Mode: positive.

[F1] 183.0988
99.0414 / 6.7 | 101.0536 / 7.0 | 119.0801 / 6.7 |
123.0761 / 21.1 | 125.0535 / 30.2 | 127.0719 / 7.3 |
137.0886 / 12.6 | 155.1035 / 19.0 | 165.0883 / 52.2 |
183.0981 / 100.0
Tentative composition C8H16NaO3+. This ion alone may not settle the call. Estimated probability 0.81. Eluted at 2.1 min.
Fragment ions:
99.0414 = C3H8NaO2+
123.0761 = C6H12NaO+
127.0719 = C5H12NaO2+
155.1035 = C7H16NaO2+
165.0883 = C8H14NaO2+
183.0981 = C8H16NaO3+ (precursor)

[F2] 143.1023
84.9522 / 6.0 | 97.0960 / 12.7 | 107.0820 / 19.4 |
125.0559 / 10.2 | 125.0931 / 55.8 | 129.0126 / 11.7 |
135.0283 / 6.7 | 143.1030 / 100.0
Losses from the precursor: 2 H2O to 107.0820, CH2O2 to 97.0960. Eluted at 1.4 min.

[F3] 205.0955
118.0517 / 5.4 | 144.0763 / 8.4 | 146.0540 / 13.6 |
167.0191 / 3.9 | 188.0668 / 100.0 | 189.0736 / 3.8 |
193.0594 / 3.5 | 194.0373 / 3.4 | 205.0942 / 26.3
Composition C11H13N2O2+; not identified further. A better scan would help confirm this. Eluted at 1.3 min.

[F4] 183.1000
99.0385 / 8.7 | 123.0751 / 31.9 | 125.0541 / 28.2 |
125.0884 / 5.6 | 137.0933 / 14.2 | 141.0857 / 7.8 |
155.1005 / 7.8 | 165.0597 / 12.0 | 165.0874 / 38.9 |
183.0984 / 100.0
Losses from the precursor: CH2O2 to 137.0933. Eluted at 2.0 min.

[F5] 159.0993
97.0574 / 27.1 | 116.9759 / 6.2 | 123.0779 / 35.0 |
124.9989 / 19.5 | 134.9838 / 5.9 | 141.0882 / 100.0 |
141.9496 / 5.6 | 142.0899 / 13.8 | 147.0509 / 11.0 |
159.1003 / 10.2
Losses from the precursor: H2O to 141.0882, 2 H2O to 123.0779. Eluted at 1.7 min.

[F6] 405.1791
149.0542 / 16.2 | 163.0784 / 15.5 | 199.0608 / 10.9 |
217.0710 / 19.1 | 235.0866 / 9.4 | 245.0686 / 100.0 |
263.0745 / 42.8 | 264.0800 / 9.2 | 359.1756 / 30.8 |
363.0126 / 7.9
Tentative composition C24H25N2O4+. A better scan would help confirm this. Estimated probability 0.78. Eluted at 1.5 min.
Fragment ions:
149.0542 = C4H9N2O4+
235.0866 = C15H11N2O+
245.0686 = C16H9N2O+
359.1756 = C23H23N2O2+

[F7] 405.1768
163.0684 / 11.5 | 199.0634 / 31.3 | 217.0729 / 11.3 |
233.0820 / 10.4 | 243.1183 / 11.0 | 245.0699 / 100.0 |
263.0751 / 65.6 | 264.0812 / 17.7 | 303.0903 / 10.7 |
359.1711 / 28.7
Tentative composition C24H25N2O4+. A better scan would help confirm this. Estimated probability 0.55. Eluted at 1.5 min.
Fragment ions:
243.1183 = C19H15+
245.0699 = C16H9N2O+
359.1711 = C23H23N2O2+

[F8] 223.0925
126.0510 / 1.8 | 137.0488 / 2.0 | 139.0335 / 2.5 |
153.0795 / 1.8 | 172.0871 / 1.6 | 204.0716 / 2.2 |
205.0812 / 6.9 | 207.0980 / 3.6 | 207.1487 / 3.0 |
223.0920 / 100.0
Tentative composition C10H16NaO4+. A better scan would help confirm this. Eluted at 2.0 min.

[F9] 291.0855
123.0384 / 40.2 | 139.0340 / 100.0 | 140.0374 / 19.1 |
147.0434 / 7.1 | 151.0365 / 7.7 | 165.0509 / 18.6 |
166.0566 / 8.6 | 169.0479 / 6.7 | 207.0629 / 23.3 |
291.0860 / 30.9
Composition C15H15O6+; not identified further. A better scan would help confirm this. Much of the strong signal is not assigned to this ion. Eluted at 2.0 min.

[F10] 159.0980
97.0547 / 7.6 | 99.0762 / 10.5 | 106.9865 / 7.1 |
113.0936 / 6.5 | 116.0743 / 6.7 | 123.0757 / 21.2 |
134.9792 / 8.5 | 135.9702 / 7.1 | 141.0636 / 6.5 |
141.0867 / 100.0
Losses from the precursor: H2O to 141.0867, 2 H2O to 123.0757, C2H4O2 to 99.0762. Eluted at 1.8 min.

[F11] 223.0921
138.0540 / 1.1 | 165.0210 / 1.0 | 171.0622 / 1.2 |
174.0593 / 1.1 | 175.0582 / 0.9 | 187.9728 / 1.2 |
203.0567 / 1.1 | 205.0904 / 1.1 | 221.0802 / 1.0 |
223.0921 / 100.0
Tentative composition C10H16NaO4+. A better scan would help confirm this. Eluted at 2.1 min.

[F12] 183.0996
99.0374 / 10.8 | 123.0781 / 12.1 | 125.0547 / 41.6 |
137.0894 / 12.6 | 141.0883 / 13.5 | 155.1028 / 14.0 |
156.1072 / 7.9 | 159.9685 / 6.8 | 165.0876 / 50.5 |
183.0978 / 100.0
Losses from the precursor: H2O to 165.0876, C2H2O to 141.0883, C2H4O2 to 123.0781. Eluted at 2.1 min.

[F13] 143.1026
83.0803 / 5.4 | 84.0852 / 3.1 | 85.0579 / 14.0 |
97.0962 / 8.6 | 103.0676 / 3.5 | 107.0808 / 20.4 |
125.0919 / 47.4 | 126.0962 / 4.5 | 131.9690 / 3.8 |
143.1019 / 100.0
Losses from the precursor: H2O to 125.0919, 2 H2O to 107.0808, CH2O2 to 97.0962, C2H4O2 to 83.0803. Eluted at 1.4 min.

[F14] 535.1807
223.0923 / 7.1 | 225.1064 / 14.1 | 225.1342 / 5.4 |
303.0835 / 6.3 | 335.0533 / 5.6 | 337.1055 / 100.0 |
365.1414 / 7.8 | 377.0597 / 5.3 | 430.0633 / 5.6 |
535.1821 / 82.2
Tentative composition C25H26F3N4O6+. A better scan would help confirm this. Estimated probability 0.75. Eluted at 2.0 min.

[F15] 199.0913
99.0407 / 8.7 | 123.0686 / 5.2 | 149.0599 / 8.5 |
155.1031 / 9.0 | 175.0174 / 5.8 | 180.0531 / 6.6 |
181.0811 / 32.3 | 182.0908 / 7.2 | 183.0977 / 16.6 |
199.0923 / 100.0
Losses from the precursor: H2O to 181.0811. Candidate ion formulas, none certain: C5H15N2O6+, score 0.25. Eluted at 2.1 min.

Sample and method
Organism or sample type: Homo sapiens
MS platform: maXis
Run details: clinical group: healthy; material: skin
Project: DrugMetabolism
